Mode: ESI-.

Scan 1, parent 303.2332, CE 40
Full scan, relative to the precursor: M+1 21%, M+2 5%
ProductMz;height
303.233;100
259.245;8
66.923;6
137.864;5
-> Composition C20H31O2-; not identified further. This scan alone may not settle the call. tR 8.1 min.

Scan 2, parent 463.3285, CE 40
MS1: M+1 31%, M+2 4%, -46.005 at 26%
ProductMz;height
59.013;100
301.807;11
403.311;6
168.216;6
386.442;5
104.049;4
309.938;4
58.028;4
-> Ion formula probably C24H47O8-. This scan alone may not settle the call. tR 8.2 min.

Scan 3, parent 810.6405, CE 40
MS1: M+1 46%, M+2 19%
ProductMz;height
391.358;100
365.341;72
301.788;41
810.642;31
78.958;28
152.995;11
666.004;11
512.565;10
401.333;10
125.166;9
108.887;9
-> C47H89NO7P-; most likely C47H90NO7P as [M-H]-. No structure assigned. Class: Glycerophospholipids. This scan alone may not settle the call. tR 8.2 min.
Peak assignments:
  m/z 78.958 O3P-
  m/z 152.995 C3H6O5P-
  m/z 391.358 C26H47O2-
  m/z 810.642 C47H89NO7P- (precursor)

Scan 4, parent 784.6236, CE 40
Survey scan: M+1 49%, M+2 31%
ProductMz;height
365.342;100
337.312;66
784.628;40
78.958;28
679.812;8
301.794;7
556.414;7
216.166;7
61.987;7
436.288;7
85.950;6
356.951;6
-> C45H87NO7P-; most likely C45H88NO7P as [M-H]-. No structure assigned. Class: Glycerophospholipids. This scan alone may not settle the call. tR 8.2 min.
Peak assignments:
  m/z 78.958 O3P-
  m/z 365.342 C24H45O2-
  m/z 556.414 C31H59NO5P-
  m/z 784.628 C45H87NO7P- (precursor)

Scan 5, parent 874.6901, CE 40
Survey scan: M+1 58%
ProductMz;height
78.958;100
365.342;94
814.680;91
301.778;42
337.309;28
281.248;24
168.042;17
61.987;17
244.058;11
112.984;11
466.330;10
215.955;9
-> Composition C49H97NO9P-; not identified further. Class: Glycerophospholipids. This scan alone may not settle the call. tR 8.2 min.
Peak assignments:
  m/z 168.042 C4H11NO4P-
  m/z 215.955 C2H3NO9P-
  m/z 244.058 C6H15NO7P-
  m/z 281.248 C18H33O2-
  m/z 365.342 C24H45O2-
  m/z 466.330 C23H49NO6P-

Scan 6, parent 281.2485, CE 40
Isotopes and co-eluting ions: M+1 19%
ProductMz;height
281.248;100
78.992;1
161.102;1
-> Ion formula probably C18H33O2-. This scan alone may not settle the call. tR 8.2 min.

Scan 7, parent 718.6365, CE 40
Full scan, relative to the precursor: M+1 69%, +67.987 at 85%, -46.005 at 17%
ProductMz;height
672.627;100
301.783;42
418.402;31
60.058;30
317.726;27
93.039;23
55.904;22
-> Ion formula probably C45H84NO5-. This scan alone may not settle the call. tR 8.2 min.

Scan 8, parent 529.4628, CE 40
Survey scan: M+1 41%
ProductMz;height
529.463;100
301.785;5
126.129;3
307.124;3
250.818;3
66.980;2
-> Ion formula probably C35H61O3-. This scan alone may not settle the call. tR 8.2 min.

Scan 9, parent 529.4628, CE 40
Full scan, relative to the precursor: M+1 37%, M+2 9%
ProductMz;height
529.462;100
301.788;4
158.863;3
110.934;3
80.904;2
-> Ion formula probably C35H61O3-. This scan alone may not settle the call. tR 8.2 min.

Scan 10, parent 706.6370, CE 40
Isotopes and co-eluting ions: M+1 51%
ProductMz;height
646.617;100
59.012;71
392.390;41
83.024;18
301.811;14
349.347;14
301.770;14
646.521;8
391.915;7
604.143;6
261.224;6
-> Ion formula probably C44H84NO5-. Another ion of the same compound would help confirm this. tR 8.2 min.

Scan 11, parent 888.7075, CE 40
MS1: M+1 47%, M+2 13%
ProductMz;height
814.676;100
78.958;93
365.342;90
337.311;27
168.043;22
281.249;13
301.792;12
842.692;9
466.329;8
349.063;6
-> Ion formula probably C50H99NO9P-. tR 8.2 min.

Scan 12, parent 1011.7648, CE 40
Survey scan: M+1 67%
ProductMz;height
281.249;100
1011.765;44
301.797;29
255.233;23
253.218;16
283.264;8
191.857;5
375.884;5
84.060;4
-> C58H108O11P-; most likely C58H109O11P as [M-H]-. No structure assigned. Class: Glycerophospholipids. tR 8.2 min.
Peak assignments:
  m/z 253.218 C16H29O2-
  m/z 255.233 C16H31O2-
  m/z 281.249 C18H33O2-
  m/z 283.264 C18H35O2-
  m/z 1011.765 C58H108O11P- (precursor)
Candidates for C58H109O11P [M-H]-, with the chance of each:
  CCCCCCCCC=CCCCCCCCC(=O)OCC(COP(=O)(O)OCC(CO)OC(=O)CCCCCCCCCCCCCCC)OC(=O)CCCCCCCC=CCCCCCCCC (0.14)
  CCCCCCC=CCCCCCCCC(=O)OCC(COP(=O)(O)OCC(CO)OC(=O)CCCCCCCCCCCCCCCCC)OC(=O)CCCCCCCC=CCCCCCCCC (0.09)
  CCCCCCCCC=CCCCCCCCC(=O)OCC(COP(=O)(O)OCC(O)COC(=O)CCCCCCCCCCCCCCC)OC(=O)CCCCCCCC=CCCCCCCCC (0.06)
  not listed (0.71)

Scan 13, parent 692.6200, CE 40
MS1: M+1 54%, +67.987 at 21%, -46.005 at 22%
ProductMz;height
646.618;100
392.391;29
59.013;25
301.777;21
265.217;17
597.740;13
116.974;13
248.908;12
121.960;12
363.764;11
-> Composition C43H82NO5-; not identified further. This scan alone may not settle the call. tR 8.2 min.

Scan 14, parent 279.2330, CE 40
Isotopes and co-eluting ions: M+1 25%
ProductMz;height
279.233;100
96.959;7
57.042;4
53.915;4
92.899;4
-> Ion formula probably C18H31O2-. This scan alone may not settle the call. tR 8.2 min.

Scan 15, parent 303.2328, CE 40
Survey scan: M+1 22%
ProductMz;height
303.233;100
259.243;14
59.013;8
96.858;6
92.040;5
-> Ion formula probably C20H31O2-. tR 8.2 min.

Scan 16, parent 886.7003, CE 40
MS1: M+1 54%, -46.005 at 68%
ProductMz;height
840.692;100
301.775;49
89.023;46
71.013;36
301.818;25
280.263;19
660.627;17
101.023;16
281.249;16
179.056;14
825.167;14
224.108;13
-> Ion formula probably C50H96NO11-. tR 8.2 min.

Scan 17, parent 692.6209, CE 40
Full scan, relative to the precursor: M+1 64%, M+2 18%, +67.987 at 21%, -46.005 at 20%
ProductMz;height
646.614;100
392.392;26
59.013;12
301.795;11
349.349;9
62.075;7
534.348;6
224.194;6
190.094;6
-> Composition C43H82NO5-; not identified further. This scan alone may not settle the call. tR 8.2 min.
Peak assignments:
  m/z 646.614 C42H80NO3- loss of CH2O2

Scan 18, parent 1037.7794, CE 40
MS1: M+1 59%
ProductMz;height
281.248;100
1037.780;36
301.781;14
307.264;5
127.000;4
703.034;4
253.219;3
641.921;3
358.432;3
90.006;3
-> Ion formula probably C60H110O11P-. This scan alone may not settle the call. tR 8.2 min.
Peak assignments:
  m/z 281.248 C18H33O2-
  m/z 307.264 C20H35O2-
  m/z 1037.780 C60H110O11P- (precursor)
Candidates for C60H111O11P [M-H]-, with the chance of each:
  CCCCCCCCC=CCCCCCCCC(=O)OCC(O)COP(=O)(O)OCC(COC(=O)CCCCCCCC=CCCCCCCCC)OC(=O)CCCCCCCC=CCCCCCCCC (0.07)
  CCCCCC=CCC=CCCCCCCCCCC(=O)OC(COC(=O)CCCCCCCC=CCCCCCCCC)COP(=O)(O)OCC(CO)OC(=O)CCCCCCCCCCCCCCC (0.06)
  CCCCCCCCC=CCCCCCCCC(=O)OCC(COP(=O)(O)OCC(CO)OC(=O)CCCCCCCC=CCCCCCCCC)OC(=O)CCCCCCCC=CCCCCCCCC (0.06)
  CCCCCC=CCC=CCCCCCCCCCC(=O)OCC(COP(=O)(O)OCC(CO)OC(=O)CCCCCCCCCCCCCCC)OC(=O)CCCCCCCC=CCCCCCCCC (0.05)
  not listed (0.76)

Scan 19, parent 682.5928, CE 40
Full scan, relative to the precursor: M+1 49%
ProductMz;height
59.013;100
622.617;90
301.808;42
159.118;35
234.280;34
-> Reads as inorganic or metal-containing ion. This scan alone may not settle the call. tR 8.2 min.

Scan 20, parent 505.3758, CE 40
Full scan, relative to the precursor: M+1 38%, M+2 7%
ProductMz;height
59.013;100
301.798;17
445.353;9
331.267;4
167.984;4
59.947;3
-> Ion formula probably C27H53O8-. This scan alone may not settle the call. tR 8.2 min.

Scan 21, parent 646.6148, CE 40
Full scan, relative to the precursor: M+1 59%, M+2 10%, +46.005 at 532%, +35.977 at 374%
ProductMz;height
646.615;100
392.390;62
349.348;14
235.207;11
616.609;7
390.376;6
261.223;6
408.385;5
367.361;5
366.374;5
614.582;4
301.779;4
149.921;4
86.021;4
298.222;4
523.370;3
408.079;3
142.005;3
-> Tentatively the lipid Cer 42:2;O2 (C42H81NO3, [M-H]-). tR 8.1 min.
Peak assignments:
  m/z 235.207 C16H27O-
  m/z 349.348 C24H45O-
  m/z 366.374 C24H48NO-
  m/z 392.390 C26H50NO-
  m/z 408.385 C26H50NO2-
  m/z 646.615 C42H80NO3- (precursor)

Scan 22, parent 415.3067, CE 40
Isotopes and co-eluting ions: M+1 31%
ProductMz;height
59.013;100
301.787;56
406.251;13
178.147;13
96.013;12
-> Ion formula probably C23H43O6-. This scan alone may not settle the call. tR 8.2 min.

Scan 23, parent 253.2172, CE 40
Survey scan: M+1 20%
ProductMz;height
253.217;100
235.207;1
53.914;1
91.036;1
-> Ion formula probably C16H29O2-. This scan alone may not settle the call. tR 8.1 min.

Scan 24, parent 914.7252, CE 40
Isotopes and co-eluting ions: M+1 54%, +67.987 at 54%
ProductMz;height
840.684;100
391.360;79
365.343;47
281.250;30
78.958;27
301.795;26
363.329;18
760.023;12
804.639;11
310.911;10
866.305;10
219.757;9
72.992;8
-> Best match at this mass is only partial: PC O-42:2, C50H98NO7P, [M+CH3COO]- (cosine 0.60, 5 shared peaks). tR 8.2 min.

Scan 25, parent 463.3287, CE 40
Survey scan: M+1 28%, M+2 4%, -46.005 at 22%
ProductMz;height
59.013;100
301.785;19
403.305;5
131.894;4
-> Ion formula probably C24H47O8-. This scan alone may not settle the call. tR 8.2 min.

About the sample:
Species: Homo sapiens; Rickettsia parkeri
MS platform: Thermo Q Exactive HF hybrid Orbitrap
Preparation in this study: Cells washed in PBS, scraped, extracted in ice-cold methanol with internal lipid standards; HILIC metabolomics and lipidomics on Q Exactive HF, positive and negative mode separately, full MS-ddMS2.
Sample metadata: strain: A549; time: 4 days; material: A549 cells; treatment: Rickettsia parkeri infection
Dataset: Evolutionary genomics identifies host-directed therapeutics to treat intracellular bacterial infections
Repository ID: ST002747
